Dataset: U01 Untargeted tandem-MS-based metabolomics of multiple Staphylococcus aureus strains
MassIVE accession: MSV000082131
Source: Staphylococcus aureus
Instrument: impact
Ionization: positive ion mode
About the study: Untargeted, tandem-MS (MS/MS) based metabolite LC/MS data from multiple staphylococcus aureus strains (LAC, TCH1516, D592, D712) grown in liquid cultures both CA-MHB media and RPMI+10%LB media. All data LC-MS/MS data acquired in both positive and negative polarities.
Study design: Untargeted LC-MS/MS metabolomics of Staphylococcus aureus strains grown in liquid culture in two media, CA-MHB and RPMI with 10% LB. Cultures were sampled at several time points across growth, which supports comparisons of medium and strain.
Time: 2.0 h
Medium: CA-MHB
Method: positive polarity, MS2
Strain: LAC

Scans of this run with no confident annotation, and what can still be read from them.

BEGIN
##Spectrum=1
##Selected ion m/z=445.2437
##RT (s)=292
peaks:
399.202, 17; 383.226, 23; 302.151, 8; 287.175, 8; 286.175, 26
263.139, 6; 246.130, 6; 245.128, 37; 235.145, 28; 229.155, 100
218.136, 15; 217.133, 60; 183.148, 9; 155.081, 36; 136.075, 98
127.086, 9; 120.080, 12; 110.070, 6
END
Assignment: Losses from the precursor: C2H6O to 399.202. By mass alone: 120.080 C8H10N+. Candidate ion formulas, none certain: C23H33N4O5+, score 0.11.

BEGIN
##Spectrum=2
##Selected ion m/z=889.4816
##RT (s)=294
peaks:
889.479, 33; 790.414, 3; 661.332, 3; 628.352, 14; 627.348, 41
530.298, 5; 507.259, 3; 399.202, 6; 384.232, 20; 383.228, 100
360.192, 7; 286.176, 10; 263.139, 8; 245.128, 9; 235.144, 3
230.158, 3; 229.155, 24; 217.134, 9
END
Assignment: Main product ions: 263.139 C14H19N2O3+, 229.155 C11H21N2O3+, 217.134 C13H17N2O+. Tentatively CCC(C)C(NC(=O)C1CCCN1C(=O)CNC(=O)C1CCCN1C(=O)C(Cc1ccccc1)NC(=O)C1CCCN1C(=O)C(Cc1ccc(O)cc1)NC(=O)C(N)C(C)C)C(=O)O or a related isomer (C46H64N8O10, [M+H]+). Class: Carboxylic acids and derivatives. Estimated probability 0.51.
Ranked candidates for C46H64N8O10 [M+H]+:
- CCC(C)C(NC(=O)C1CCCN1C(=O)CNC(=O)C1CCCN1C(=O)C(Cc1ccccc1)NC(=O)C1CCCN1C(=O)C(Cc1ccc(O)cc1)NC(=O)C(N)C(C)C)C(=O)O (0.38)
- something else (0.62)

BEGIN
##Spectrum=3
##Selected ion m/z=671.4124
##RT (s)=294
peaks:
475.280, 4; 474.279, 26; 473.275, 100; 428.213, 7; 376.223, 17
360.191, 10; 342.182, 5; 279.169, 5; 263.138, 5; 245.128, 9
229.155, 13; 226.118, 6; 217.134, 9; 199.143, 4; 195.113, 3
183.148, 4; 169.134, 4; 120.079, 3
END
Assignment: Tentatively CC(C)CC(NC(=O)C(Cc1ccccc1)NC(=O)C1CCCN1C(=O)C1CCCN1C(=O)C(NC(=O)C(N)C(C)C)C(C)C)C(=O)O or a related isomer (C35H54N6O7, [M+H]+). Class: Polypeptides. Estimated probability 0.56.
Ranked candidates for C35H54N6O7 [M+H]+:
- CC(C)CC(NC(=O)C(Cc1ccccc1)NC(=O)C1CCCN1C(=O)C1CCCN1C(=O)C(NC(=O)C(N)C(C)C)C(C)C)C(=O)O (0.56)
- CCC(C)C(NC(=O)C(Cc1ccccc1)NC(=O)C1CCCN1C(=O)C1CCCN1C(=O)C(NC(=O)C(N)C(C)C)C(C)C)C(=O)O (in silico) (0.05)
- something else (0.39)

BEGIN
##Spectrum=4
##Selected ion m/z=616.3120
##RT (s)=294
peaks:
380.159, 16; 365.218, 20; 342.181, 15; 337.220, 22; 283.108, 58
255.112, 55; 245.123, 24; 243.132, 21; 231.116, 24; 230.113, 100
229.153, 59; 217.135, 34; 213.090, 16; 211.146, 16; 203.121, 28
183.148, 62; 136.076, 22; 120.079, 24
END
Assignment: By mass alone: 136.076 C8H10NO+. Possible markers: 136.076 (tyrosine immonium).

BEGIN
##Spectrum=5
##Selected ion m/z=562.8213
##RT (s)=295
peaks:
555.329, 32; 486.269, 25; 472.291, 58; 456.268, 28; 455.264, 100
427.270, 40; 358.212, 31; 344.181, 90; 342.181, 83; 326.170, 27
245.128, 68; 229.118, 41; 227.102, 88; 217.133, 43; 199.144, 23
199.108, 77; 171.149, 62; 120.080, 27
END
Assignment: By mass alone: 120.080 C8H10N+. Possible markers: 120.080 (phenylalanine immonium).

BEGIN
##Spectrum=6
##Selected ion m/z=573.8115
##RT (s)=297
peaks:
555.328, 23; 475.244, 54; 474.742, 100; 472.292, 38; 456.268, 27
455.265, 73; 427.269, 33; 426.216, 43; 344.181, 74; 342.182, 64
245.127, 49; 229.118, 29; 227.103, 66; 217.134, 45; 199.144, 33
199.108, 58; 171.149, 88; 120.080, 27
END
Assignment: By mass alone: 120.080 C8H10N+. Possible markers: 120.080 (phenylalanine immonium).

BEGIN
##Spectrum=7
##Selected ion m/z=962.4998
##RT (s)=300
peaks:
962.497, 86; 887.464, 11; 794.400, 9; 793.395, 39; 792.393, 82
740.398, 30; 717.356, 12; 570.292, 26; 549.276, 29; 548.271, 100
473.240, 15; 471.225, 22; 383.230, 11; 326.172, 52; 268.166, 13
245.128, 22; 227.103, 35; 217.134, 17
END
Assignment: Losses from the precursor: C2H5NO2 to 887.464. Likely formula C48H67N9O12 ([M+H]+, ion C48H68N9O12+). Class: Carboxylic acids and derivatives. Estimated probability 0.85.
Ranked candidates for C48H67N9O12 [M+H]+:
- CC(NC(=O)C(N)C(C)C)C(=O)N1CCCC1C(=O)NC(Cc1ccccc1)C(=O)N1CCCC1C(=O)NC(CCC(=O)O)C(=O)NC(C(=O)NC(Cc1ccccc1)C(=O)NCC(=O)O)C(C)C (in silico) (0.14)
- something else (0.86)

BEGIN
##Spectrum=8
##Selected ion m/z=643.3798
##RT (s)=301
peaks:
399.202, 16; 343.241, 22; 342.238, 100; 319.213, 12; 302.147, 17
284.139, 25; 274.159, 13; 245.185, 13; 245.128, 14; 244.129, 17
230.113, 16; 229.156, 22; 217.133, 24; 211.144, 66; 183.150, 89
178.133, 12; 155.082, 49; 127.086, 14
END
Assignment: Tentatively CCC(C)C(NC(=O)C1CCCN1C(=O)C(Cc1ccccc1)NC(=O)C1CCCN1C(=O)CN)C(=O)NC(CC(C)C)C(=O)O or a related isomer (C33H50N6O7, [M+H]+). Class: Polypeptides. Estimated probability 0.51.
Ranked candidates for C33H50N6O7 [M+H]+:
- CCC(C)C(NC(=O)C(NC(=O)C1CCCN1C(=O)C(Cc1ccccc1)NC(=O)C1CCCN1C(=O)CN)C(C)CC)C(=O)O (0.09)
- CCC(C)C(NC(=O)C1CCCN1C(=O)C(Cc1ccccc1)NC(=O)C1CCCN1C(=O)CN)C(=O)NC(CC(C)C)C(=O)O (0.03)
- something else (0.88)

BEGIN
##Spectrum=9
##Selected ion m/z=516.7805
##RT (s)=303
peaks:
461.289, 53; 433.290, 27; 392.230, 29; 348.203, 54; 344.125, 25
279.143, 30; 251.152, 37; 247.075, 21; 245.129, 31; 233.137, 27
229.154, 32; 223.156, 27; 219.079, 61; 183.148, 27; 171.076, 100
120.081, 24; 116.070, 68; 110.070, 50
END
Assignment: By mass alone: 120.081 C8H10N+, 116.070 C5H10NO2+. Possible markers: 120.081 (phenylalanine immonium).

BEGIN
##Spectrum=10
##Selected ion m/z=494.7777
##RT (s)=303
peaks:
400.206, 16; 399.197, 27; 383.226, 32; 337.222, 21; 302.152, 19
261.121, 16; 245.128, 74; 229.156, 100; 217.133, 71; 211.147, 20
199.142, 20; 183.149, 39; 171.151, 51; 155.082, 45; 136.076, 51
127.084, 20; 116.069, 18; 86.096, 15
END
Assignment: By mass alone: 116.069 C5H10NO2+, 86.096 C5H12N+. Possible markers: 86.096 (leucine or isoleucine immonium).

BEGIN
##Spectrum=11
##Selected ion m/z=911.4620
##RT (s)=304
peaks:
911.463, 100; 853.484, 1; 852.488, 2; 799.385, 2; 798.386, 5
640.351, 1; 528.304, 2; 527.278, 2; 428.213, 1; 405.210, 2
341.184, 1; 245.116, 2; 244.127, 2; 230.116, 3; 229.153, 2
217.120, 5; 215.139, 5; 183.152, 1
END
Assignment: Likely formula C46H64N8O10 ([M+Na]+, ion C46H64N8NaO10+). Class: Carboxylic acids and derivatives. This ion alone may not settle the call. Estimated probability 0.89.

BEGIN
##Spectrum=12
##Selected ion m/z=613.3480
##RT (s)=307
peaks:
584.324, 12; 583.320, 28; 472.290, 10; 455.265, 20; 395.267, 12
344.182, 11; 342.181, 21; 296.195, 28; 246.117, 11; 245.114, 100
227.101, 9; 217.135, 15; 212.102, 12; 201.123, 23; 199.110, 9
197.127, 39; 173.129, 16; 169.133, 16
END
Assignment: Ion formula probably C29H49N4O10+. Estimated probability 0.51.

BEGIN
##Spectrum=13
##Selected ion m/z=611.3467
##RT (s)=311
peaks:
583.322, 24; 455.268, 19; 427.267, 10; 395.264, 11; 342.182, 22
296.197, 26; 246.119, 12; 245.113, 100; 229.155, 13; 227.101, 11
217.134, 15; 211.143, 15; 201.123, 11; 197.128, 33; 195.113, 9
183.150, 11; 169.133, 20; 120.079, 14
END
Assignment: By mass alone: 169.133 C9H17N2O+.

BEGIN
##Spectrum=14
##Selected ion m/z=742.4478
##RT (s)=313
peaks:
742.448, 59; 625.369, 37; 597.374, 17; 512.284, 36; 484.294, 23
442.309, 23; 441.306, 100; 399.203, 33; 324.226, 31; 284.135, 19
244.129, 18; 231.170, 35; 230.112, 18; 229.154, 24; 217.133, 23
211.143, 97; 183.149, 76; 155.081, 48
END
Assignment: Tentatively CCC(C)C(NC(=O)C(NC(=O)C1CCCN1C(=O)C(Cc1ccccc1)NC(=O)C1CCCN1C(=O)CN)C(C)CC)C(=O)NC(C(=O)O)C(C)C or a related isomer (C38H59N7O8, [M+H]+). Class: Polypeptides. Estimated probability 0.52.
Ranked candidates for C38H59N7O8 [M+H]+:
- CCC(C)C(NC(=O)C(NC(=O)C1CCCN1C(=O)C(Cc1ccccc1)NC(=O)C1CCCN1C(=O)CN)C(C)CC)C(=O)NC(C(=O)O)C(C)C (0.42)
- CCC(C)C(NC(=O)C1CCCN1C(=O)C(Cc1ccccc1)NC(=O)C1CCCN1C(=O)CN)C(=O)NC(CC(C)C)C(=O)NC(C(=O)O)C(C)C (0.12)
- something else (0.46)

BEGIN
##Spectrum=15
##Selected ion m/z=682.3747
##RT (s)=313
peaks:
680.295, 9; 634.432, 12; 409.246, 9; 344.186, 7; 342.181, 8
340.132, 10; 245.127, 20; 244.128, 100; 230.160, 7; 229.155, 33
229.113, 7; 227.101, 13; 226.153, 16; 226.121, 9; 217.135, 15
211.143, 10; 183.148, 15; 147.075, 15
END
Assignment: Peaks explained: 245.127 C14H17N2O2+, 229.155 C11H21N2O3+, 226.153 C11H20N3O2+. Ion formula probably C31H52N7O10+. Estimated probability 0.59.

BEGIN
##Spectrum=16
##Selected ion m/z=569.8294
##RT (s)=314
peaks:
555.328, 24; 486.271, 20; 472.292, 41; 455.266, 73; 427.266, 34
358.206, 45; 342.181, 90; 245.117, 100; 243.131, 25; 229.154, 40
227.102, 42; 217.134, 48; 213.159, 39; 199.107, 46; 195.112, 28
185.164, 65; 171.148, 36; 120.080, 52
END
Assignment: By mass alone: 120.080 C8H10N+. Possible markers: 120.080 (phenylalanine immonium).

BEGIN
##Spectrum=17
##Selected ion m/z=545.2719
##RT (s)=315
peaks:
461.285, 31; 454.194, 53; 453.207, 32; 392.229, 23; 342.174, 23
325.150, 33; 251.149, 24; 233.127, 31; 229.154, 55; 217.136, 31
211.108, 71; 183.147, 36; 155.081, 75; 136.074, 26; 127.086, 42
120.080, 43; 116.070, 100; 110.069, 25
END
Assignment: By mass alone: 120.080 C8H10N+, 116.070 C5H10NO2+. Possible markers: 120.080 (phenylalanine immonium).

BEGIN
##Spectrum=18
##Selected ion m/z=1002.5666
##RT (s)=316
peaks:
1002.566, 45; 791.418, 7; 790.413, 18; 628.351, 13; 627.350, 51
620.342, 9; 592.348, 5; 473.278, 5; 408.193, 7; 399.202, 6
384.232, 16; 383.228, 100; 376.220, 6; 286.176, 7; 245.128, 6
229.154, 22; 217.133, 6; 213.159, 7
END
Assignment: Likely formula C52H75N9O11 ([M+H]+, ion C52H76N9O11+). Estimated probability 0.88.

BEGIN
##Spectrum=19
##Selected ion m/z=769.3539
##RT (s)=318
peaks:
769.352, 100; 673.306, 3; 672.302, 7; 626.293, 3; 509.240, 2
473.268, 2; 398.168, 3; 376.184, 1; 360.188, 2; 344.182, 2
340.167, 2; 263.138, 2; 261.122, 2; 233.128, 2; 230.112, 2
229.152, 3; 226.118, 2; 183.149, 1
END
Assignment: Likely formula C39H50N6O9 ([M+Na]+, ion C39H50N6NaO9+). Class: Polypeptides. This ion alone may not settle the call. Estimated probability 0.88.

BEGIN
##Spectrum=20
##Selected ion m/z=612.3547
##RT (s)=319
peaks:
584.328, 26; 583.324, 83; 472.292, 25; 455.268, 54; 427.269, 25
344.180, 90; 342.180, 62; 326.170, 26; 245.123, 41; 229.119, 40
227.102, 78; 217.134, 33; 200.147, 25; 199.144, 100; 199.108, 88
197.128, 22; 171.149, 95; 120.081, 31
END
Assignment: By mass alone: 171.149 C9H19N2O+, 120.081 C8H10N+. Possible markers: 120.081 (phenylalanine immonium).

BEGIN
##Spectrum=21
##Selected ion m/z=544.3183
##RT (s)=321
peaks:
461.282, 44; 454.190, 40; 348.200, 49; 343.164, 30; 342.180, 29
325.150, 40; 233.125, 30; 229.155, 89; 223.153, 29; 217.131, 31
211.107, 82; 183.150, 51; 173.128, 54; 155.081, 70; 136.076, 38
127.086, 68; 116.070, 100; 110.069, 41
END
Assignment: By mass alone: 136.076 C8H10NO+, 116.070 C5H10NO2+. Possible markers: 136.076 (tyrosine immonium).

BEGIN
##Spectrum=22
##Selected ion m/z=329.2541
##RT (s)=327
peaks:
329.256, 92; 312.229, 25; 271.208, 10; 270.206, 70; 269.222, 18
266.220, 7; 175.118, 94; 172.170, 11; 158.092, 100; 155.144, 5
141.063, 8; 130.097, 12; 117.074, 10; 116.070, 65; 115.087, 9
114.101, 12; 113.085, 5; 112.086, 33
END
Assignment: Likely formula C16H32N4O3 ([M+H]+, ion C16H33N4O3+). Class: Carboxylic acids and derivatives. A better scan would help confirm this. Estimated probability 0.92.
Ranked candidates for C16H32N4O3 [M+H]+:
- C10:0 N-Acyl Arginine, CCCCCCCCCC(=O)NC(CCCNC(=N)N)C(=O)O (in silico) (0.18)
- something else (0.82)

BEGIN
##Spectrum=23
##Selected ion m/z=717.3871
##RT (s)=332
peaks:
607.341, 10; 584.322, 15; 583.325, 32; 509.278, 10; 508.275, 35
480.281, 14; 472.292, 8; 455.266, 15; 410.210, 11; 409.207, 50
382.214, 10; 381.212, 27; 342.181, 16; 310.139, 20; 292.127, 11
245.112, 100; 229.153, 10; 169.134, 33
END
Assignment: By mass alone: 169.134 C9H17N2O+.

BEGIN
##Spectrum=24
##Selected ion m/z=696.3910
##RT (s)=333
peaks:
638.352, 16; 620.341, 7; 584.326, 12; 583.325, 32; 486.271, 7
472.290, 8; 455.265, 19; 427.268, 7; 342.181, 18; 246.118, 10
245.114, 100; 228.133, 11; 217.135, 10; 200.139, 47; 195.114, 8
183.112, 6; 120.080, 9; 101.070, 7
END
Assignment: By mass alone: 120.080 C8H10N+, 101.070 C4H9N2O+.

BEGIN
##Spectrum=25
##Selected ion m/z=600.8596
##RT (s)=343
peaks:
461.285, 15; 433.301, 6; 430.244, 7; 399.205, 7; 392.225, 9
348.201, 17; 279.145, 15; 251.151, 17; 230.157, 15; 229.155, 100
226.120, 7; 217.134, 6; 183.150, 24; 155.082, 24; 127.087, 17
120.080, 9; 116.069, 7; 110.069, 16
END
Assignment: By mass alone: 127.087 C6H11N2O+, 120.080 C8H10N+, 116.069 C5H10NO2+.
